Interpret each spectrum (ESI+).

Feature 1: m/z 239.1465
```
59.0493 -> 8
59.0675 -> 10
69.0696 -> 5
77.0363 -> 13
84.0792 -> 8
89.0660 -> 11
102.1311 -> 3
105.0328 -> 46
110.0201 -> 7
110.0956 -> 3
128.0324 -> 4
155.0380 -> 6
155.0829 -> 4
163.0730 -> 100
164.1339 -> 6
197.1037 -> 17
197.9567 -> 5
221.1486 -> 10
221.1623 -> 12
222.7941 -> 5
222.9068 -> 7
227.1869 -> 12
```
Low-mass fragments fit 69.0696 C5H9+, 59.0493 C3H7O+. tR 9.1 min.

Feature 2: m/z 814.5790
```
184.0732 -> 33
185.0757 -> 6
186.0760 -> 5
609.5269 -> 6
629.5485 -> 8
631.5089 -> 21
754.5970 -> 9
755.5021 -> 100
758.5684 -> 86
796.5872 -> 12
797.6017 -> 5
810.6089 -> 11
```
Ion formula probably C46H82NNaO7P+. Another ion of the same compound would help confirm this. tR 6.5 min.

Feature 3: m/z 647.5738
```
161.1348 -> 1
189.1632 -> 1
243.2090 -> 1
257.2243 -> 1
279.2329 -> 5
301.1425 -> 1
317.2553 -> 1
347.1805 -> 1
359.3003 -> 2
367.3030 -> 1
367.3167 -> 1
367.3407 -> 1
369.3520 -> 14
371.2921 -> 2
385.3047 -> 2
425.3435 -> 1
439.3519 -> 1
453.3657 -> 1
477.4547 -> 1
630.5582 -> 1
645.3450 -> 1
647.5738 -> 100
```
Probably CE 18:3, C45H74O2, as [M+H]+. A better scan would help confirm this. tR 9.3 min.
Fragment ions: 647.5738 = C45H75O2+ (precursor) | 371.2921 = C25H39O2+ | 369.3520 = C27H45+ | 257.2243 = C19H29+ | 243.2090 = C18H27+ | 189.1632 = C14H21+

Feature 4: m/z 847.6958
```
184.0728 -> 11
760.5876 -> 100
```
Ion formula probably C47H96N2O8P+. A better scan would help confirm this. tR 6.7 min.

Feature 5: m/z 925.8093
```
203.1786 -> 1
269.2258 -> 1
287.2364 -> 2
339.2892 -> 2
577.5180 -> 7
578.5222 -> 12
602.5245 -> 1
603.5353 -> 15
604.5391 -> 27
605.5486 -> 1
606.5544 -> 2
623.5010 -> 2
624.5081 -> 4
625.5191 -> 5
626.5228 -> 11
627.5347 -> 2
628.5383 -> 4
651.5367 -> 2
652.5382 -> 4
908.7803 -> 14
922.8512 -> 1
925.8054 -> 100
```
Composition C59H106NO6+; not identified further. The selected precursor is its M+1 isotope peak. tR 10.5 min.

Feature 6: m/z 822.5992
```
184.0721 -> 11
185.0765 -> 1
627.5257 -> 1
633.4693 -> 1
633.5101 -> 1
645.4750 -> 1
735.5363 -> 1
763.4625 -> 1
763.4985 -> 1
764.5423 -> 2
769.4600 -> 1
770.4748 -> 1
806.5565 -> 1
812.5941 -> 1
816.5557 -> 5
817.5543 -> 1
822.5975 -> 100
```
Ion formula probably C47H85NO8P+. A better scan would help confirm this. tR 6.1 min.
Fragment ions: 822.5975 = C47H85NO8P+ (precursor) | 184.0721 = C5H15NO4P+

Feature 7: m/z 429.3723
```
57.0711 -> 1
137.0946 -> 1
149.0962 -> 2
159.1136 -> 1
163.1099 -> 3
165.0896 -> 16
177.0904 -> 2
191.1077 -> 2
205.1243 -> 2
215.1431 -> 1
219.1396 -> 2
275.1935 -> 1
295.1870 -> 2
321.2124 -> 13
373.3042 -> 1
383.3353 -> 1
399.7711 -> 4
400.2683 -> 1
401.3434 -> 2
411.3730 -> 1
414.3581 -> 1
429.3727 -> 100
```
Ion formula probably C29H49O2+. A better scan would help confirm this. tR 6.7 min.

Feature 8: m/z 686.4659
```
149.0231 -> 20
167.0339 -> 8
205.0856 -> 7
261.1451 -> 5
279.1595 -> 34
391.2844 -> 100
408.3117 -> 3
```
Ion formula probably C40H64NO8+. Another ion of the same compound would help confirm this. tR 8.0 min.
Fragment ions: 391.2844 = C24H39O4+ | 279.1595 = C16H23O4+ | 205.0856 = C12H13O3+ | 167.0339 = C8H7O4+ | 149.0231 = C8H5O3+

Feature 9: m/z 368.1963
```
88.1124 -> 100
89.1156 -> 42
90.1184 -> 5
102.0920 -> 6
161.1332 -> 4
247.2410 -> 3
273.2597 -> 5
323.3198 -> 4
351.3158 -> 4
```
Low-mass fragments fit 102.0920 C5H12NO+, 88.1124 C5H14N+. tR 10.6 min.

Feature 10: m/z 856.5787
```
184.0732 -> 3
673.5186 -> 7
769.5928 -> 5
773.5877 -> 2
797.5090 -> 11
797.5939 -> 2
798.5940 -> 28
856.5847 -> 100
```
Composition C48H84NNaO8P+; not identified further. tR 6.6 min.

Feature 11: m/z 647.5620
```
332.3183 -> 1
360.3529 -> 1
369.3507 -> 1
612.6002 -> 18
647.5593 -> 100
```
Ion formula probably C39H76NaO5+. tR 9.0 min.

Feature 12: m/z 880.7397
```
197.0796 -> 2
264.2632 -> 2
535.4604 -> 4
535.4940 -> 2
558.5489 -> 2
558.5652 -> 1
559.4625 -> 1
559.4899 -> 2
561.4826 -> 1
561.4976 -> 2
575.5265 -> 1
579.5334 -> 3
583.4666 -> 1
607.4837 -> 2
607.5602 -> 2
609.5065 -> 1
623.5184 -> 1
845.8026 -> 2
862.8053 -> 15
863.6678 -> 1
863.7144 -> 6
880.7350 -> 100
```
Ion formula probably C56H98NO6+. tR 10.0 min.

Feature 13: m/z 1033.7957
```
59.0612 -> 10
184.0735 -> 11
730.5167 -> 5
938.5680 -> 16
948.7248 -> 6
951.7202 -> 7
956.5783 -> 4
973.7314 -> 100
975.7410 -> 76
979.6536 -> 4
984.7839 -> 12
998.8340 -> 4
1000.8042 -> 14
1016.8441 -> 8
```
Ion formula probably C67H105N2O6+. Another ion of the same compound would help confirm this. tR 9.9 min.
Fragment ions: 975.7410 = C65H99O6+ loss of C2H6N2 | 973.7314 = C64H97N2O5+ loss of C3H8O | 948.7248 = C66H94NO3+ loss of CH11NO3 | 730.5167 = C50H68NO3+

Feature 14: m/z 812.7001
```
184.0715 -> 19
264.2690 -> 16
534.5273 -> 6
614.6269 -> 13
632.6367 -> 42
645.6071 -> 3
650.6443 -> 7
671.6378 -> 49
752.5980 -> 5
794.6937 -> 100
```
Composition C48H94NO8+; not identified further. A better scan would help confirm this. tR 8.5 min.

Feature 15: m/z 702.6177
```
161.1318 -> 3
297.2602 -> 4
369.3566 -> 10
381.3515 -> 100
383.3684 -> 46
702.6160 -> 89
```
[M+NH4]+ of C48H76O2; probably SE 28:2/20:4, CCC=CCC=CCC=CCC=CCCCCCCC(=O)OC1CCC2(C)C(=CCC3C2CCC2(C)C(C(C)C=CC(C)C(C)C)CCC32)C1 or a near isomer. tR 10.6 min.
Chance of each structure for C48H76O2 [M+NH4]+: SE 28:2/20:4, CCC=CCC=CCC=CCC=CCCCCCCC(=O)OC1CCC2(C)C(=CCC3C2CCC2(C)C(C(C)C=CC(C)C(C)C)CCC32)C1: 0.73 | CCC=CCC=CCC=CCC=CCCCCCC(=O)OC1CCC2(C)C(=CCC3C2CCC2(C)C(C(C)C=CC(CC)C(C)C)CCC32)C1: 0.03 | other: 0.24
Fragment ions: 702.6160 = C48H80NO2+ (precursor) | 381.3515 = C28H45+

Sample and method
Sample origin: Mus musculus
Treatment: high-fat diet plus streptozotocin
Material: plasma
Strain: C57BL/6
Time: 24 weeks of age
Data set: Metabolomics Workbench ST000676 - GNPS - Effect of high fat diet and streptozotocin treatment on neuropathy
